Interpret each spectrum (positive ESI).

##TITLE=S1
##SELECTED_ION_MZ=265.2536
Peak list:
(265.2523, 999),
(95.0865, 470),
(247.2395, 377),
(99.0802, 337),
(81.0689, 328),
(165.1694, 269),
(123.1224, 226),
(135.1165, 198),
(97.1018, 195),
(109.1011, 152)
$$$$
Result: Ion formula C18H33O+; adduct and structure open. Observed at 7.4 min.

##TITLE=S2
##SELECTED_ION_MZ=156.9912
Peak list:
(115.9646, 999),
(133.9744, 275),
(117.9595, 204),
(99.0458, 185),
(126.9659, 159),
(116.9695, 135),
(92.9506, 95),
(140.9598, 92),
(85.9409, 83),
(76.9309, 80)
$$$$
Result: Likely inorganic or metal-containing ion. Observed at 7.6 min.

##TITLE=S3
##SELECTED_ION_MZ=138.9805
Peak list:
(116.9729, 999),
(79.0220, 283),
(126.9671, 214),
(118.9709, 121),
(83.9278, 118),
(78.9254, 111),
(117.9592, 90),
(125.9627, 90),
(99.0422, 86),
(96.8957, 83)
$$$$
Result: Likely inorganic or metal-containing ion. Observed at 7.6 min.

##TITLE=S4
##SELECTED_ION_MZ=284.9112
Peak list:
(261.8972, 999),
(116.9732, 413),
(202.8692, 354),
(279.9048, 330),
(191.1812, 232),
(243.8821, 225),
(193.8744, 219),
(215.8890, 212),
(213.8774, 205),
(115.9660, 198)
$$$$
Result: Likely inorganic or metal-containing ion. Observed at 7.7 min.

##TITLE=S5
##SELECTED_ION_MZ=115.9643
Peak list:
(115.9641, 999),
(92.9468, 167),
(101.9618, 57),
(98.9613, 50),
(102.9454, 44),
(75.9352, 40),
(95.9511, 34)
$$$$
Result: Likely inorganic or metal-containing ion. Observed at 7.7 min.

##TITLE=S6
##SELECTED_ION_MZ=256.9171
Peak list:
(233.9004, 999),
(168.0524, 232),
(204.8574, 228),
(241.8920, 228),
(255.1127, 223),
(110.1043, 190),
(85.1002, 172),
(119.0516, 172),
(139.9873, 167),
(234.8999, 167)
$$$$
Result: Unassigned. Observed at 7.8 min.

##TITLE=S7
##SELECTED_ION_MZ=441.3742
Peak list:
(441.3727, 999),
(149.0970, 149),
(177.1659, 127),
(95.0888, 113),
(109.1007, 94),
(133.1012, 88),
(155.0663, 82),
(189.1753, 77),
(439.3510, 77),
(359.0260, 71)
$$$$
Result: Best ion formula, uncertain: C30H49O2+. Observed at 7.8 min.

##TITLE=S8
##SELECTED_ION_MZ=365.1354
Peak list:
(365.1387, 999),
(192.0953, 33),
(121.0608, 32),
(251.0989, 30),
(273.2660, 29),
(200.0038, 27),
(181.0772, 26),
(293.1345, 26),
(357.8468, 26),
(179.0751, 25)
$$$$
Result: Best ion formula, uncertain: C20H22NaO5+. A better scan would help confirm this. Observed at 7.8 min.

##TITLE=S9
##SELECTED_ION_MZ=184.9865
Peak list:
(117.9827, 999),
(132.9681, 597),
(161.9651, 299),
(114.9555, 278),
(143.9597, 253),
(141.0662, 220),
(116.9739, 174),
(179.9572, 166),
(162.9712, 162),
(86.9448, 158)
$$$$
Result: Likely inorganic or metal-containing ion. Observed at 7.8 min.

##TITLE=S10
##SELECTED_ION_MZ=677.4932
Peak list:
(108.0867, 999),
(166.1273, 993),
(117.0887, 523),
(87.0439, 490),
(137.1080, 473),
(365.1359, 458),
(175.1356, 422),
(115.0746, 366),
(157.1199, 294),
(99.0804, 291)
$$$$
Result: Small ions: 137.1080 C8H13N2+, 87.0439 C4H7O2+. Observed at 7.9 min.

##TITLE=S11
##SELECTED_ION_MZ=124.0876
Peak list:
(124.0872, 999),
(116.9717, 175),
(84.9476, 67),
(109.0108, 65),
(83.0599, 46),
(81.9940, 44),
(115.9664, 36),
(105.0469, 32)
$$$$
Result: Ion formula C6H10N3+; adduct and structure open. A better scan would help confirm this. Observed at 7.9 min.

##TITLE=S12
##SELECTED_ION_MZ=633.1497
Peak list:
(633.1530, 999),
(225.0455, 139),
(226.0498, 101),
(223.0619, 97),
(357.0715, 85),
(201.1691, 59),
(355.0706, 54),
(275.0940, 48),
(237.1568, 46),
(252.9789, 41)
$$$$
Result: Best ion formula, uncertain: C33H31Cl2N4O3S+. A better scan would help confirm this. Observed at 7.9 min.
Fragment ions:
633.1530 C33H31Cl2N4O3S+ precursor
355.0706 C18H21Cl2OS+
237.1568 C14H23NS+•
223.0619 C12H7N4O+

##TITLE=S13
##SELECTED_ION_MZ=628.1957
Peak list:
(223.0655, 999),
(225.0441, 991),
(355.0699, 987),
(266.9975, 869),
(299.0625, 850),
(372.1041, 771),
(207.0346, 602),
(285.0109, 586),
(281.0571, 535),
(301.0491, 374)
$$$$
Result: Likely siloxane background ion. A better scan would help confirm this. Observed at 7.9 min.

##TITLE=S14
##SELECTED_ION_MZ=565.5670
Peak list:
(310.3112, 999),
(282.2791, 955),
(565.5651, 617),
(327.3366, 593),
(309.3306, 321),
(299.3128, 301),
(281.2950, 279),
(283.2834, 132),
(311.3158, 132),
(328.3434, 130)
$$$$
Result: Candidate ion formulas, none certain: C36H73N2O2+, score 0.17. Observed at 8.0 min.

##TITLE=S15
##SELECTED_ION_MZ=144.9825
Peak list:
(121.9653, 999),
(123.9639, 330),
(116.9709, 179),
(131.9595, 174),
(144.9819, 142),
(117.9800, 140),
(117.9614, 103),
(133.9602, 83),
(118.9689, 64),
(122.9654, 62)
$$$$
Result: Likely inorganic or metal-containing ion. Observed at 8.0 min.

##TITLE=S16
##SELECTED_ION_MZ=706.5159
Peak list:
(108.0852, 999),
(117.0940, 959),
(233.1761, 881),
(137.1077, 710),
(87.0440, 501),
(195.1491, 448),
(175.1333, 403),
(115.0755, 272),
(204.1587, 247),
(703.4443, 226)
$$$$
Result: Small ions: 137.1077 C8H13N2+, 87.0440 C4H7O2+. Observed at 8.1 min.

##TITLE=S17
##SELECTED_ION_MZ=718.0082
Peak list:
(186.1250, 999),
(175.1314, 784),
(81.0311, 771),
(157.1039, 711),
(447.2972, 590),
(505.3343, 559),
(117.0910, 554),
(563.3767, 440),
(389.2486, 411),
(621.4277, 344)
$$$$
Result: No confident match or formula. Observed at 8.1 min.

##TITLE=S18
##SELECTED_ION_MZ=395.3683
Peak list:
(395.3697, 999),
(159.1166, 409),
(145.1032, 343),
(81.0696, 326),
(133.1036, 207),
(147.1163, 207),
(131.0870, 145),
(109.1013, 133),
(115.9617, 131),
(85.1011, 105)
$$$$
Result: Ion formula C29H47+; adduct and structure open. A better scan would help confirm this. Observed at 8.2 min.

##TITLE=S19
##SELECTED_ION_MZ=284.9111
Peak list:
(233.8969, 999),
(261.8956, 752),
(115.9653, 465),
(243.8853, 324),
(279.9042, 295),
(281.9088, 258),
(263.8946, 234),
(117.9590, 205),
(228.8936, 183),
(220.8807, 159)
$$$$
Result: Likely inorganic or metal-containing ion. Observed at 8.2 min.

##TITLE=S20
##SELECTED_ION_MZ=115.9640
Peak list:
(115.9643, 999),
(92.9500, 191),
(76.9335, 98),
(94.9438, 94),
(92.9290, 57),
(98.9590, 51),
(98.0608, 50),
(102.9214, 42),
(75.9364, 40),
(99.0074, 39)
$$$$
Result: Likely inorganic or metal-containing ion. Observed at 8.2 min.

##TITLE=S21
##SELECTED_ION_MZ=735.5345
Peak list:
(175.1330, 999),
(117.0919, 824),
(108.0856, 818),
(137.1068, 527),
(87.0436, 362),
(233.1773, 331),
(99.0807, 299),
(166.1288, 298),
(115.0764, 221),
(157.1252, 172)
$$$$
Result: Small ions: 117.0919 C6H13O2+, 115.0764 C6H11O2+, 87.0436 C4H7O2+. Observed at 8.3 min.

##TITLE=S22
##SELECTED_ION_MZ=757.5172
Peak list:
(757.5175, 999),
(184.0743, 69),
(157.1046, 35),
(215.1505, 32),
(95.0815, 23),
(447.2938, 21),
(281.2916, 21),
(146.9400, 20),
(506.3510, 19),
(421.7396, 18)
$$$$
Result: Best ion formula, uncertain: C40H74N2O9P+. Observed at 8.3 min.

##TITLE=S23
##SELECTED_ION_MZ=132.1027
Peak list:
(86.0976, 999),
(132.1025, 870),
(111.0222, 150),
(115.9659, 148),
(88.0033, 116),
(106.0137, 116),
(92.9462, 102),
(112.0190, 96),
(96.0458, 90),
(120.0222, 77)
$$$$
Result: Tentatively Leucine, CC(C)CC(N)C(=O)O or a related isomer (C6H13NO2, [M+H]+). A better scan would help confirm this. Observed at 8.3 min.
Possible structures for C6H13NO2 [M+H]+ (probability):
Leucine, CC(C)CC(N)C(=O)O (55%)
Isoleucine, CCC(C)C(N)C(=O)O (10%)
not listed (35%)
Fragment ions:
132.1025 C6H14NO2+ precursor
86.0976 C5H12N+ (loss of CH2O2)

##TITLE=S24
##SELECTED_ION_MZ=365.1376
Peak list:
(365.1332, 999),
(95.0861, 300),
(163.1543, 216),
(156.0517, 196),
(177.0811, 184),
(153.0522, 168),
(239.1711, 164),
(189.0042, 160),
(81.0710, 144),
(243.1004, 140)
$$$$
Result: Small ions: 95.0861 C7H11+, 81.0710 C6H9+. Observed at 8.3 min.

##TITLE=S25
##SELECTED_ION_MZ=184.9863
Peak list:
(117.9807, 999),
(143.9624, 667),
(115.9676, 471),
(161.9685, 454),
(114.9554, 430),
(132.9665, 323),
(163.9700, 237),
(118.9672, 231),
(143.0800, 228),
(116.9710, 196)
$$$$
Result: Likely inorganic or metal-containing ion. Observed at 8.4 min.

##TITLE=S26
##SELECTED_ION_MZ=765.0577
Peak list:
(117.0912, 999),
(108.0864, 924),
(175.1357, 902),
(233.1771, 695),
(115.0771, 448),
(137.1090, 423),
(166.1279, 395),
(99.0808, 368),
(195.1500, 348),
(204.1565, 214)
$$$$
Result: Unassigned. Observed at 8.5 min.

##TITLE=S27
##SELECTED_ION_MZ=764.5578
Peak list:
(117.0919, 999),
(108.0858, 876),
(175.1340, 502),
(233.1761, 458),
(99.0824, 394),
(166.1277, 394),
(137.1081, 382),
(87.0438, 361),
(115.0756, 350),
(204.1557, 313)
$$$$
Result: Best ion formula, uncertain: C44H79NO7P+. A better scan would help confirm this. Observed at 8.5 min.

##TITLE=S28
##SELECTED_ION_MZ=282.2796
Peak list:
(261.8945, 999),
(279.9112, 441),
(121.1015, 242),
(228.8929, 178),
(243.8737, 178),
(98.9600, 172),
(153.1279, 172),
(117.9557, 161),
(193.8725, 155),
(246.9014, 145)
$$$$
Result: Best ion formula, uncertain: C18H36NO+. May be an in-source fragment. Some main peaks are unassigned, so the spectrum may be mixed. Observed at 8.5 min.

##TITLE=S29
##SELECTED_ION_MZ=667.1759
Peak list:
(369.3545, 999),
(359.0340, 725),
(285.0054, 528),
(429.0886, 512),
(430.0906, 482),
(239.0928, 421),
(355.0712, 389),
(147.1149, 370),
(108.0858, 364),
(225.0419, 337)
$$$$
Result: Likely siloxane background ion. A better scan would help confirm this. Observed at 8.5 min.

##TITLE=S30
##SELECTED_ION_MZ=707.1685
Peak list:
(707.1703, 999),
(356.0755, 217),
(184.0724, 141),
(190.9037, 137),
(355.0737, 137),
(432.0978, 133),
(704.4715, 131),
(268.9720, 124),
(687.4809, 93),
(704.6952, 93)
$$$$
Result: Unknown. Observed at 8.5 min.

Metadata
Source: Homo sapiens
Mass spectrometer: maXis
This injection: material: stool; recent antibiotic use: Never; clinical group: rotavirus vaccine responder; extract: ethanol extraction
Title: CMI - UVA Fecal Metabolomics 10.11.2018
